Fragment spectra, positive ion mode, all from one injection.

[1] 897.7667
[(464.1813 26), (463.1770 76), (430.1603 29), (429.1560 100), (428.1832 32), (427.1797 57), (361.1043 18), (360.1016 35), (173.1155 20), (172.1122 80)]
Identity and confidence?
Low-mass fragments fit 172.1122 C12H14N+.

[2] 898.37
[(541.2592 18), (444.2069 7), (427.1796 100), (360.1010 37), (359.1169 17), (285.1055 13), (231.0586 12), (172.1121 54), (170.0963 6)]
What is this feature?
Low-mass fragments fit 172.1121 C12H14N+, 170.0963 C12H12N+.

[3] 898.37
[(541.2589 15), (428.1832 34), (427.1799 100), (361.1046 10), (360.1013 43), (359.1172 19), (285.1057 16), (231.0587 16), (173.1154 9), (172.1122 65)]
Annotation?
Low-mass fragments fit 172.1122 C12H14N+.

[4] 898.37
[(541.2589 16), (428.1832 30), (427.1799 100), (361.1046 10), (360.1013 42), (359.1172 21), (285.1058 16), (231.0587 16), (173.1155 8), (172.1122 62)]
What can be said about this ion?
Low-mass fragments fit 172.1122 C12H14N+.

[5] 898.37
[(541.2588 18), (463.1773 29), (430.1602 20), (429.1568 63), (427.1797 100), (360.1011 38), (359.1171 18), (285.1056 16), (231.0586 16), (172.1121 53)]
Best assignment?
Low-mass fragments fit 172.1121 C12H14N+.

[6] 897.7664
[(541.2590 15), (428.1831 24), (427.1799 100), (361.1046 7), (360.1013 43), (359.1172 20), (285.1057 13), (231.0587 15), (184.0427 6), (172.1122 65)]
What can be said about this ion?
Low-mass fragments fit 172.1122 C12H14N+.

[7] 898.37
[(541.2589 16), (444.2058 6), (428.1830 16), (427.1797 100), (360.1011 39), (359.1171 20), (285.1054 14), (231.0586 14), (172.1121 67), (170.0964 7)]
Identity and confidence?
Low-mass fragments fit 172.1121 C12H14N+, 170.0964 C12H12N+.

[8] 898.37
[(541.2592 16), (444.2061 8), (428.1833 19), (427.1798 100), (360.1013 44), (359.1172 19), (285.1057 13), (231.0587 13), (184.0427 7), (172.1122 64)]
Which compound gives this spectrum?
Low-mass fragments fit 172.1122 C12H14N+.

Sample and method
Source: Cyanobacteria
MS platform: LTQ Orbitrap Elite
Preparation in this study: LTQ Orbitrap Elite, high-resolution Orbitrap readout; targeted and DDA MS2 and MS3 with HCD and CID fragmentation.
Run type: standard
Method: MS3
Material: toronamide
Data set: Toronamide high-resolution MS2 and MS3
MassIVE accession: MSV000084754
